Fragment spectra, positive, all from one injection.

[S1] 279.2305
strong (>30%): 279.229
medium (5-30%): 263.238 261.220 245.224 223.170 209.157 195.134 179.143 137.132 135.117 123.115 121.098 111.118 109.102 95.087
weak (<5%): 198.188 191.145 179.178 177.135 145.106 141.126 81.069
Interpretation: The ion is C18H31O2+. Retention time: 5.7 min.

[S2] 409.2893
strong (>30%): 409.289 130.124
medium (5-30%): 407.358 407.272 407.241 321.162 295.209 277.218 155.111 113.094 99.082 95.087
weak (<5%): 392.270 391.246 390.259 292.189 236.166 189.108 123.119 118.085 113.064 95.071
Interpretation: Fragments with one fitting formula: 118.085 C5H12NO2+, 99.082 C6H11O+, 95.087 C7H11+. Retention time: 5.7 min.

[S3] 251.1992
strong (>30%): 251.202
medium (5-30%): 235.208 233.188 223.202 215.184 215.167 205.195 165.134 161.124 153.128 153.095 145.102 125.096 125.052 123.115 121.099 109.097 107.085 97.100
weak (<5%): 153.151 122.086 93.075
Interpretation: Tentative composition C16H27O2+. Retention time: 5.7 min.

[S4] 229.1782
strong (>30%): 229.177 173.117 [C9H17O3+ (loss of C4H8)] 155.098 109.101 [C8H13+]
medium (5-30%): 211.170 [C13H23O2+ (loss of H2O)] 210.192 193.104 174.044 173.083 156.113 149.053 109.084 101.027 99.069 91.056
Interpretation: Likely formula C13H24O3 ([M+H]+, ion C13H25O3+). A better scan would help confirm this. (p = 0.90). Retention time: 5.7 min.

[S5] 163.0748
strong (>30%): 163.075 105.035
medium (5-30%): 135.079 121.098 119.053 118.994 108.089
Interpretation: Tentative composition C10H11O2+. Retention time: 5.8 min.

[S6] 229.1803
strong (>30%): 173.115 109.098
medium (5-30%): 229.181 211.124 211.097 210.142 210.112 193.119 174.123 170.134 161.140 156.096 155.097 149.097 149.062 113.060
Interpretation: The ion is C13H25O3+. A better scan would help confirm this. Retention time: 5.8 min.

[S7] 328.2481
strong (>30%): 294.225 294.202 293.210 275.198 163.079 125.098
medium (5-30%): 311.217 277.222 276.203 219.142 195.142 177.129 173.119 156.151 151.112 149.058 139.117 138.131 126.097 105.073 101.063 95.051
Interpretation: Tentative composition C18H34NO4+. Some main peaks are unassigned, so the spectrum may be mixed. Retention time: 5.8 min.

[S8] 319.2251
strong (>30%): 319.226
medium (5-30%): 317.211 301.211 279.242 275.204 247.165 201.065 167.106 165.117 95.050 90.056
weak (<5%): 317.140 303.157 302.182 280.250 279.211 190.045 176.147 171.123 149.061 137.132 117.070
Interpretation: Fragments with one fitting formula: 90.056 C3H8NO2+. Retention time: 5.8 min.

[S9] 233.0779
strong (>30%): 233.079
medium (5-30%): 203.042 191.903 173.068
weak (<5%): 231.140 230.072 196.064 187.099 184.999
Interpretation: Tentative composition C11H14NaO4+. Another ion of the same compound would help confirm this. Retention time: 5.8 min.

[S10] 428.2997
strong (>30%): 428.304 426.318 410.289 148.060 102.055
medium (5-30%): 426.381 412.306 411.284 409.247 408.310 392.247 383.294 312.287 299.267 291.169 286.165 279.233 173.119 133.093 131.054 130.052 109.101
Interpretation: Tentative composition C23H42NO6+. Retention time: 5.8 min.

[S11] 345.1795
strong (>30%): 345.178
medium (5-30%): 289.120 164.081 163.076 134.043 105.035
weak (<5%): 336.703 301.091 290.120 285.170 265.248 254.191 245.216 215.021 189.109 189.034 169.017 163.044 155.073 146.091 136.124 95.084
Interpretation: Tentative composition C19H25N2O4+. A better scan would help confirm this. Retention time: 5.8 min.

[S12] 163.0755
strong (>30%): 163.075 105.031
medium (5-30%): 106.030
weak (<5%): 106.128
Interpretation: The ion is C10H11O2+. A better scan would help confirm this. Retention time: 5.8 min.

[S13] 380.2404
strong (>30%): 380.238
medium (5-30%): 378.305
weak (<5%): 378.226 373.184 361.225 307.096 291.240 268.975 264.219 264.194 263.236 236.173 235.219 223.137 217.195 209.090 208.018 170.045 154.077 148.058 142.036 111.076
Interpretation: The ion is C19H35NNaO5+. Another ion of the same compound would help confirm this. Retention time: 5.8 min.

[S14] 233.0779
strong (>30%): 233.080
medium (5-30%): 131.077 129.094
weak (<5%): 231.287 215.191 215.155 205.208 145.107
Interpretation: The ion is C11H14NaO4+. Another ion of the same compound would help confirm this. Retention time: 5.9 min.

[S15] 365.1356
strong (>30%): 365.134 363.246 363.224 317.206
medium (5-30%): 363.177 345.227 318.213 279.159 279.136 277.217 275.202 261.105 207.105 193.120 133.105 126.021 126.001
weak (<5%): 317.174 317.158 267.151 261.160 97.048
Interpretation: The ion is C20H22NaO5+. Another ion of the same compound would help confirm this. Retention time: 5.9 min.

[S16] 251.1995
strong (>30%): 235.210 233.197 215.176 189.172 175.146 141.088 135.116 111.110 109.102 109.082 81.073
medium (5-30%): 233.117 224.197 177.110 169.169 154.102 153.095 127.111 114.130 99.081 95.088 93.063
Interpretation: Fragments with one fitting formula: 109.102 C8H13+. Retention time: 5.9 min.

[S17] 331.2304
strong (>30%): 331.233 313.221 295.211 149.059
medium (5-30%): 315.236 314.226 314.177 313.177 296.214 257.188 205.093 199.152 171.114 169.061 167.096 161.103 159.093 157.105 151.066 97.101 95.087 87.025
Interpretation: Neutral losses: H2O to 313.221, 2 H2O to 295.211. Fragments with one fitting formula: 97.101 C7H13+, 95.087 C7H11+. Tentative formulas, best first: C18H35O3S+ 0.29. Retention time: 5.9 min.

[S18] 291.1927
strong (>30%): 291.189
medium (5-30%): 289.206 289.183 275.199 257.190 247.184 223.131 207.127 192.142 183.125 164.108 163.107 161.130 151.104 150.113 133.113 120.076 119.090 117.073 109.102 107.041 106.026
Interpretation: Neutral losses: C5H8 to 223.131. Fragments with one fitting formula: 109.102 C8H13+. Retention time: 5.9 min.

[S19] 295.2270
strong (>30%): 295.224 [precursor] 277.217 [C18H29O2+ (loss of H2O)]
medium (5-30%): 293.209 279.232 278.217 275.198 259.207 [C18H27O+ (loss of 2 H2O)] 257.190 249.223 [C17H29O+ (loss of CH2O2)] 241.195 [C18H25+ (loss of 3 H2O)] 195.143 189.116 189.089 179.140 177.129 [C12H17O+] 173.135 161.122 151.108 125.096 [C8H13O+] 109.103 [C8H13+] 97.097 93.072 [C7H9+]
Interpretation: Likely formula C18H30O3 ([M+H]+, ion C18H31O3+). Class: Fatty Acyls. (p = 0.88). Retention time: 5.9 min.

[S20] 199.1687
strong (>30%): 199.170 [precursor] 181.158 [C12H21O+ (loss of H2O)] 163.148 [C12H19+ (loss of 2 H2O)] 125.099 97.102 [C7H13+]
medium (5-30%): 165.156 164.154 164.078 157.125 141.124 137.131 135.101 129.085 125.069 121.097 111.085 109.102 [C8H13+ (loss of C4H10O2)] 107.074 97.065 [C6H9O+] 95.085 [C7H11+] 83.086 [C6H11+] 81.062
Interpretation: Likely formula C12H22O2 ([M+H]+, ion C12H23O2+). A better scan would help confirm this. (p = 0.84). Retention time: 6.0 min.
Possible structures for C12H22O2 [M+H]+ (probability): 5-Dodecanolide, CCCCCCCC1CCCC(=O)O1 (0.20); 8-pentyloxocan-2-one, CCCCCC1CCCCCC(=O)O1 (0.07); 5,5-dibutyloxolan-2-one, CCCCC1(CCCC)CCC(=O)O1 (0.04); 9-butyloxonan-2-one, CCCCC1CCCCCCC(=O)O1 (0.03); other (0.66)

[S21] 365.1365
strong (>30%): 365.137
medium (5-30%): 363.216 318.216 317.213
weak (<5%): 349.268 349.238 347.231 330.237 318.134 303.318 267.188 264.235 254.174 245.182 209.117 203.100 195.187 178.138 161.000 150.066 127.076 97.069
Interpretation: The ion is C20H22NaO5+. Another ion of the same compound would help confirm this. Retention time: 6.0 min.

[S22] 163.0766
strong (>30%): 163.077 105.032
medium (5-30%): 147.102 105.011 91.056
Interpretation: The ion is C10H11O2+. A better scan would help confirm this. Retention time: 6.0 min.

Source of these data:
Sample origin: Homo sapiens
Instrument: maXis
This injection: treatment: decomposition of donor body outdoors; method: reverse phase C18, positive ESI, maXis II; material: skin swab; extract: 80% methanol; clinical group: deceased
Study: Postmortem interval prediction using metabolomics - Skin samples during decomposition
